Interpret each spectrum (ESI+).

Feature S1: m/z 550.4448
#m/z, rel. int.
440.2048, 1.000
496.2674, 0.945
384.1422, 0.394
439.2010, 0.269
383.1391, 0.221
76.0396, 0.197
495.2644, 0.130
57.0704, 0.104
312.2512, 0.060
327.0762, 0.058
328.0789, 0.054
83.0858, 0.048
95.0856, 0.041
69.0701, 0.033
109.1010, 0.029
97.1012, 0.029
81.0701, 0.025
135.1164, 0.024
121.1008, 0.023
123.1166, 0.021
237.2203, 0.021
By mass alone: 76.0396 C2H6NO2+, 57.0704 C4H9+. Observed at 24.8 min.

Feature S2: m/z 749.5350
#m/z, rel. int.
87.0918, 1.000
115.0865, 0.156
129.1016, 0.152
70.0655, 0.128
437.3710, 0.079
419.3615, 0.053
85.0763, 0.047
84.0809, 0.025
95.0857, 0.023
By mass alone: 115.0865 C5H11N2O+, 87.0918 C4H11N2+, 70.0655 C4H8N+. Observed at 25.0 min.

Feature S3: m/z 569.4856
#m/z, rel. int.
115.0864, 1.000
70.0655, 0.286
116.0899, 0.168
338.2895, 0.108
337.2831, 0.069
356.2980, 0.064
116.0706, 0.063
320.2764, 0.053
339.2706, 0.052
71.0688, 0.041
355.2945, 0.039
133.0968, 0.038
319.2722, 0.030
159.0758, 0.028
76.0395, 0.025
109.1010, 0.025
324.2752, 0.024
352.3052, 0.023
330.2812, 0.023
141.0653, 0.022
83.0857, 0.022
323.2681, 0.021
Likely formula C33H64N2O5 ([M+H]+, ion C33H65N2O5+). Class: Carboxylic acids and derivatives. Estimated probability 0.96. Observed at 25.1 min.
Peak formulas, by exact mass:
  116.0706 = C5H10NO2+
  115.0864 = C5H11N2O+
  70.0655 = C4H8N+
Structure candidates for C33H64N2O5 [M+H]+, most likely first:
  CCCCCCCCCCCCC(=O)OC(CCCCCCCCCCCC)CC(=O)NC(CCCN)C(=O)O (in silico) 0.08
  CCCCCCCCCCCCCC(=O)OC(CCCCCC)CCCCCCC(=O)NC(CCCN)C(=O)O 0.06
  something else 0.86

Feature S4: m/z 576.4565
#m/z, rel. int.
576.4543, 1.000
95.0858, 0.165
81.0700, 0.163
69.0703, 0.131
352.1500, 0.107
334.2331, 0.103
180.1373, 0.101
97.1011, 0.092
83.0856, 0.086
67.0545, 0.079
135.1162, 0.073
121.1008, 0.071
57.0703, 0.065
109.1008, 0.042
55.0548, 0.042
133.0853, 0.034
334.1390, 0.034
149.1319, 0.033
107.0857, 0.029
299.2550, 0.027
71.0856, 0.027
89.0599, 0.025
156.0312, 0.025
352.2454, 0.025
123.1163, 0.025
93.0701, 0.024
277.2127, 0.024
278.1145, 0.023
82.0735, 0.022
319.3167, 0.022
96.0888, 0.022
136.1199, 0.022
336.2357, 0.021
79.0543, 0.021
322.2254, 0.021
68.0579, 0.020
By mass alone: 149.1319 C11H17+, 135.1162 C10H15+, 123.1163 C9H15+, 121.1008 C9H13+, 109.1008 C8H13+, 107.0857 C8H11+, 97.1011 C7H13+, 95.0858 C7H11+, 93.0701 C7H9+, 89.0599 C4H9O2+, 83.0856 C6H11+, 81.0700 C6H9+, 79.0543 C6H7+, 71.0856 C5H11+, 69.0703 C5H9+, 67.0545 C5H7+, 57.0703 C4H9+, 55.0548 C4H7+. Often a marker: 89.0599 (polyethylene glycol unit); isomers are possible. Observed at 25.2 min.

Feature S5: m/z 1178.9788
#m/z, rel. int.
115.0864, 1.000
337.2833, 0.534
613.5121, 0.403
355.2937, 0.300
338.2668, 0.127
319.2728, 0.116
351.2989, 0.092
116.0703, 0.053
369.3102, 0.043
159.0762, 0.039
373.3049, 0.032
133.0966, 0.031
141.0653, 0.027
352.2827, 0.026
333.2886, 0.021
By mass alone: 116.0703 C5H10NO2+, 115.0864 C5H11N2O+. Observed at 25.2 min.

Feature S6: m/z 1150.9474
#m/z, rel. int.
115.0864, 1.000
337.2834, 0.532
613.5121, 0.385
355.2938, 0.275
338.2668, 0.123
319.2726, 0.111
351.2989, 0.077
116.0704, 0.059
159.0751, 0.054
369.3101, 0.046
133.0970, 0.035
By mass alone: 116.0704 C5H10NO2+, 115.0864 C5H11N2O+. Observed at 25.3 min.

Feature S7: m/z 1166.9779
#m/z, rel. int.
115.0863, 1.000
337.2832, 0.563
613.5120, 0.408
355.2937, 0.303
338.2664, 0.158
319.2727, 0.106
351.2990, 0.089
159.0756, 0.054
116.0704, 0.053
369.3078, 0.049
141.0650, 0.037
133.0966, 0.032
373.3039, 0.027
By mass alone: 159.0756 C6H11N2O3+, 116.0704 C5H10NO2+, 115.0863 C5H11N2O+. Observed at 25.3 min.

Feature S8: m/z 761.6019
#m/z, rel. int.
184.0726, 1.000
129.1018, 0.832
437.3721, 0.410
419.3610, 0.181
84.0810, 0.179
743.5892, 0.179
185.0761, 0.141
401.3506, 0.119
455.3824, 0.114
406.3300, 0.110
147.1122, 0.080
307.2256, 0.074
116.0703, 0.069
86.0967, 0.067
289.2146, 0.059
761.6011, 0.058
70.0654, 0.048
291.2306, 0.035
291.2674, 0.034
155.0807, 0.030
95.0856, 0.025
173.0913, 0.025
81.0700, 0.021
By mass alone: 147.1122 C6H15N2O2+, 129.1018 C6H13N2O+, 116.0703 C5H10NO2+, 86.0967 C5H12N+, 84.0810 C5H10N+. Often a marker: 84.0810 (lysine or pipecolate immonium); isomers are possible. Observed at 25.4 min.

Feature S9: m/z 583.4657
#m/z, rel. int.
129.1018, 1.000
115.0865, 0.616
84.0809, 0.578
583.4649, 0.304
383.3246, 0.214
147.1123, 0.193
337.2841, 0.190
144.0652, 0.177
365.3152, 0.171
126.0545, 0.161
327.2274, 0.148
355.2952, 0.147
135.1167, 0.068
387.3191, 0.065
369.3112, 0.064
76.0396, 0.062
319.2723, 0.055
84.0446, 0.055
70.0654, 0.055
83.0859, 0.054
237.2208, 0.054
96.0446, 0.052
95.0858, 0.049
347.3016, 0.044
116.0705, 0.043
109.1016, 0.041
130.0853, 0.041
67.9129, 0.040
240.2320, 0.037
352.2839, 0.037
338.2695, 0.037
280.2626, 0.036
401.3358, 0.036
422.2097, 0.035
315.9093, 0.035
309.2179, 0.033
Best ion formula, uncertain: C33H63N2O6+. Class: Carboxylic acids and derivatives. Estimated probability 0.65. Observed at 25.8 min.
Peak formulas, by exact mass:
  583.4649 = C33H63N2O6+ (precursor)
  369.3112 = C21H41N2O3+
  365.3152 = C22H41N2O2+
  355.2952 = C20H39N2O3+
  337.2841 = C20H37N2O2+
  327.2274 = C17H31N2O4+
  237.2208 = C16H29O+
  147.1123 = C6H15N2O2+
  144.0652 = C6H10NO3+
  135.1167 = C10H15+
  130.0853 = C6H12NO2+
  129.1018 = C6H13N2O+
  126.0545 = C6H8NO2+
  116.0705 = C5H10NO2+
  115.0865 = C5H11N2O+
  109.1016 = C8H13+
  96.0446 = C5H6NO+
  95.0858 = C7H11+
  84.0809 = C5H10N+
  84.0446 = C4H6NO+
  83.0859 = C6H11+
  76.0396 = C2H6NO2+
  70.0654 = C4H8N+

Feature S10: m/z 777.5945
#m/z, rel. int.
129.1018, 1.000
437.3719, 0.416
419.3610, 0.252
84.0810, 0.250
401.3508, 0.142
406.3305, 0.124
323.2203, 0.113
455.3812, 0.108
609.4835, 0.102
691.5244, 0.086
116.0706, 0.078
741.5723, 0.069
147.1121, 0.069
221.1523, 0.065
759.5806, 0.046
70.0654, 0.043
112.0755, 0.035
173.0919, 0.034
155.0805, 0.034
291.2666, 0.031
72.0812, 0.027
By mass alone: 147.1121 C6H15N2O2+, 129.1018 C6H13N2O+, 116.0706 C5H10NO2+, 84.0810 C5H10N+. Often a marker: 84.0810 (lysine or pipecolate immonium); isomers are possible. Observed at 25.9 min.

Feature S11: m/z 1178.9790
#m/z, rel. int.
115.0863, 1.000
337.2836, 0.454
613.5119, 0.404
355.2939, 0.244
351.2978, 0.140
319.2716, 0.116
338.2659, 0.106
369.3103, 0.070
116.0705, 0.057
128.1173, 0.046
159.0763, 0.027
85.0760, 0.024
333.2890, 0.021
By mass alone: 116.0705 C5H10NO2+, 115.0863 C5H11N2O+. Observed at 26.0 min.

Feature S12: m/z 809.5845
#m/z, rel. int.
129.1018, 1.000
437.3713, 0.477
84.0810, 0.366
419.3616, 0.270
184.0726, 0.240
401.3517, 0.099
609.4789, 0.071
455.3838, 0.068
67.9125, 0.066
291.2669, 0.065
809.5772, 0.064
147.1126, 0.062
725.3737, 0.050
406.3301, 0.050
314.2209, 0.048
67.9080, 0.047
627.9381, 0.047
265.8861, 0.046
By mass alone: 147.1126 C6H15N2O2+, 129.1018 C6H13N2O+, 84.0810 C5H10N+. Often a marker: 84.0810 (lysine or pipecolate immonium); isomers are possible. Observed at 26.0 min.

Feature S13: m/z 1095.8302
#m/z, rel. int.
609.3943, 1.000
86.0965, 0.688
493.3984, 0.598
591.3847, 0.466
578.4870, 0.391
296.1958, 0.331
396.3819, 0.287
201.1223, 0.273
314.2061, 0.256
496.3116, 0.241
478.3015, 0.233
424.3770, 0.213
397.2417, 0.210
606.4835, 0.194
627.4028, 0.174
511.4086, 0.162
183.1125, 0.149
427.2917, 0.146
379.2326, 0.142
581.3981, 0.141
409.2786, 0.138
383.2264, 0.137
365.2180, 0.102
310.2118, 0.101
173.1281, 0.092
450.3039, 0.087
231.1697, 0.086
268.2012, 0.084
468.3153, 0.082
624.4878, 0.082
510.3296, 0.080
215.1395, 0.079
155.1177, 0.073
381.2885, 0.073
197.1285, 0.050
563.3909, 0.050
By mass alone: 173.1281 C8H17N2O2+, 155.1177 C8H15N2O+, 86.0965 C5H12N+. Often a marker: 86.0965 (leucine or isoleucine immonium); isomers are possible. Observed at 26.0 min.

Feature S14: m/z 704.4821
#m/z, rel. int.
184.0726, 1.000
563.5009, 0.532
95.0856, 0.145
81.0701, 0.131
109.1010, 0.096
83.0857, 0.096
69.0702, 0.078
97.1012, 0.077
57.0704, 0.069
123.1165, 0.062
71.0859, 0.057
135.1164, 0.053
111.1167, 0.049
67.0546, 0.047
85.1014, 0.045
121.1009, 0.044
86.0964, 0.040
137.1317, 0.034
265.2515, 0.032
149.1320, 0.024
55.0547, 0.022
Tentatively the lipid PS 31:0 (C37H72NO10P, [M+H-H2O]+). Estimated probability 0.69. Observed at 26.1 min.
Peak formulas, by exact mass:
  563.5009 = C36H67O4+ (loss of CH4NO5P)
  184.0726 = C5H15NO4P+
  135.1164 = C10H15+
  123.1165 = C9H15+
  121.1009 = C9H13+
  111.1167 = C8H15+
  109.1010 = C8H13+
  97.1012 = C7H13+
  95.0856 = C7H11+
  85.1014 = C6H13+
  83.0857 = C6H11+
  81.0701 = C6H9+
  71.0859 = C5H11+
  69.0702 = C5H9+
  67.0546 = C5H7+
  57.0704 = C4H9+

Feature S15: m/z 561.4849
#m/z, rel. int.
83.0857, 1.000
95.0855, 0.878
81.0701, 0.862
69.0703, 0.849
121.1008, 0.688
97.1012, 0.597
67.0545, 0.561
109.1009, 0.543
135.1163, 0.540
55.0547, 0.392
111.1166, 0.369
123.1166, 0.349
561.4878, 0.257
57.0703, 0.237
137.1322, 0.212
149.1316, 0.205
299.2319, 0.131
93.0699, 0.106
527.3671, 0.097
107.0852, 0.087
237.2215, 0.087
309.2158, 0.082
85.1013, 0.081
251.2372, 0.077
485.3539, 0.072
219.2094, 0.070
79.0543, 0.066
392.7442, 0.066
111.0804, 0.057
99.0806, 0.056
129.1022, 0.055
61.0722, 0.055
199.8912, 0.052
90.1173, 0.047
Best ion formula, uncertain: C36H65O4+. Observed at 26.1 min.
Peak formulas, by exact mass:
  561.4878 = C36H65O4+ (precursor)
  251.2372 = C17H31O+
  237.2215 = C16H29O+
  149.1316 = C11H17+
  137.1322 = C10H17+
  135.1163 = C10H15+
  123.1166 = C9H15+
  121.1008 = C9H13+
  111.1166 = C8H15+
  111.0804 = C7H11O+
  109.1009 = C8H13+
  107.0852 = C8H11+
  99.0806 = C6H11O+
  97.1012 = C7H13+
  95.0855 = C7H11+
  93.0699 = C7H9+
  85.1013 = C6H13+
  83.0857 = C6H11+
  81.0701 = C6H9+
  79.0543 = C6H7+
  69.0703 = C5H9+
  67.0545 = C5H7+
  57.0703 = C4H9+
  55.0547 = C4H7+

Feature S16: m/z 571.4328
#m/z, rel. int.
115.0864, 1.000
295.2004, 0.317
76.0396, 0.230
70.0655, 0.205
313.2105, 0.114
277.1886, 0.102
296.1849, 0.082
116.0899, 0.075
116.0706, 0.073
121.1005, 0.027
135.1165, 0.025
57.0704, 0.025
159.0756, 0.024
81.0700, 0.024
By mass alone: 116.0706 C5H10NO2+, 115.0864 C5H11N2O+, 76.0396 C2H6NO2+, 70.0655 C4H8N+. Often a marker: 70.0655 (proline immonium); isomers are possible. Observed at 26.1 min.

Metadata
Species: Vibrio lentus
MS platform: Q Exactive Plus
Preparation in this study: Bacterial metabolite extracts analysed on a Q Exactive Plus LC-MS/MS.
Material: bacterial metabolite extract
Setting: Wadden Sea isolate
Project: microbeMASST submission MPI Bremen
Keywords: Bacteria, Metabolite extract
